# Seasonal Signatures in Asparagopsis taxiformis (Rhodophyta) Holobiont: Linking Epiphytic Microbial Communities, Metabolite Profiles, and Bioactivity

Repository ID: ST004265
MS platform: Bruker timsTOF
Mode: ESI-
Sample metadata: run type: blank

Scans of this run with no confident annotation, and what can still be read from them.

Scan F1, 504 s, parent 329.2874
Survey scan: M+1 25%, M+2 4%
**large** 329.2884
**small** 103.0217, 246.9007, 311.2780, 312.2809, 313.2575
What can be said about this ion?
Ion formula probably C20H41OS-. A better scan would help confirm this.
Fragment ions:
  103.0217 = C4H7OS-
  311.2780 = C20H39S-
  313.2575 = C19H37OS-
  329.2884 = C20H41OS- precursor

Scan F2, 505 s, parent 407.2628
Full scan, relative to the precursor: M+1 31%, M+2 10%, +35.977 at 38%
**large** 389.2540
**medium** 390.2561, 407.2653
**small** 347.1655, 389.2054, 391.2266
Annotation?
Ion formula probably C24H39O3S-. A better scan would help confirm this.

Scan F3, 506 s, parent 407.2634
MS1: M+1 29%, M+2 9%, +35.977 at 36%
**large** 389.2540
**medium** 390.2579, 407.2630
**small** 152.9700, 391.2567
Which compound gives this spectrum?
Ion formula probably C20H39O8-. A better scan would help confirm this.
Fragment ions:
  389.2540 = C20H37O7-
  407.2630 = C20H39O8- precursor

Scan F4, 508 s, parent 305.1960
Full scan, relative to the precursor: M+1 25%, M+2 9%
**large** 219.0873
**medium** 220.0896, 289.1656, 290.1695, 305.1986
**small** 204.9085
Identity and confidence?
Ion formula probably C15H29O6-. A better scan would help confirm this.
Fragment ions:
  219.0873 = C9H15O6-
  289.1656 = C14H25O6-
  305.1986 = C15H29O6- precursor

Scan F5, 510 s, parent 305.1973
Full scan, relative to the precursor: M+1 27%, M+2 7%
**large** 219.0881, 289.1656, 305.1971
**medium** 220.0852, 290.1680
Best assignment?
Ion formula probably C15H29O6-. A better scan would help confirm this.
Fragment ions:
  219.0881 = C9H15O6-
  289.1656 = C14H25O6-
  305.1971 = C15H29O6- precursor

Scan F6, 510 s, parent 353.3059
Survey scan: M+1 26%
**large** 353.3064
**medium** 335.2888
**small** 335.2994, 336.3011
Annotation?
Ion formula C22H41O3-; adduct and structure open. A better scan would help confirm this.

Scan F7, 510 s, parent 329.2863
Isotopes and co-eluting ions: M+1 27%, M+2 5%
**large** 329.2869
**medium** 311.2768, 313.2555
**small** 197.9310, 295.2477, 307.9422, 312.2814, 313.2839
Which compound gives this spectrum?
Ion formula C23H37O-; adduct and structure open. A better scan would help confirm this.

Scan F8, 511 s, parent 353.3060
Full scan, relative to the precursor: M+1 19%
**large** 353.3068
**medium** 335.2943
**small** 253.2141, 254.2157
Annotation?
Ion formula probably C22H41O3-.

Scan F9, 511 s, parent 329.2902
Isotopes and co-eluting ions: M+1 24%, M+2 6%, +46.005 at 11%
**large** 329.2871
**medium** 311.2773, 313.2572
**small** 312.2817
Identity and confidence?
Ion formula probably C20H41OS-. A better scan would help confirm this.
Fragment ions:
  311.2773 = C20H39S-
  313.2572 = C19H37OS-
  329.2871 = C20H41OS- precursor

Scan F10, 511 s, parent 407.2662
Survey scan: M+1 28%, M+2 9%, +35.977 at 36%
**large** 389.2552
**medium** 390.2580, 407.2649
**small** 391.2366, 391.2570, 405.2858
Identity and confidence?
Ion formula probably C20H39O8-. A better scan would help confirm this.
Fragment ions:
  389.2552 = C20H37O7-
  407.2649 = C20H39O8- precursor

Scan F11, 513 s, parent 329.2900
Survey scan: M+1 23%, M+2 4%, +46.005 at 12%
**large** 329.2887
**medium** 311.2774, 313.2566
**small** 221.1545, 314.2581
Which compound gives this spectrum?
Ion formula probably C20H41OS-. A better scan would help confirm this.
Fragment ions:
  311.2774 = C20H39S-
  313.2566 = C19H37OS-
  329.2887 = C20H41OS- precursor

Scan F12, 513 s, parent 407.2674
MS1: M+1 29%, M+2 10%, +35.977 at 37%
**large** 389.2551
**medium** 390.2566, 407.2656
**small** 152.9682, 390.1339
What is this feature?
Ion formula probably C20H39O8-. A better scan would help confirm this.
Fragment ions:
  152.9682 = C2HO8-
  389.2551 = C20H37O7-
  407.2656 = C20H39O8- precursor

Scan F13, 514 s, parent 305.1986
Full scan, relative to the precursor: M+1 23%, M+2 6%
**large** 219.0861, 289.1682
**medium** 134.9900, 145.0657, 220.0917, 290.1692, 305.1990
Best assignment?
Ion formula probably C15H29O6-. A better scan would help confirm this.

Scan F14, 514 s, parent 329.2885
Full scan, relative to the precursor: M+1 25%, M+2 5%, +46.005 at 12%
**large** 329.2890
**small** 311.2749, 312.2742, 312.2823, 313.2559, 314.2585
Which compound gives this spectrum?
Ion formula probably C20H41OS-. A better scan would help confirm this.

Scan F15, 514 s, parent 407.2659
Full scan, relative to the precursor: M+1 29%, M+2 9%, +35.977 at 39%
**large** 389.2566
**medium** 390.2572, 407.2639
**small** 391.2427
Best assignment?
Ion formula probably C20H39O8-. A better scan would help confirm this.
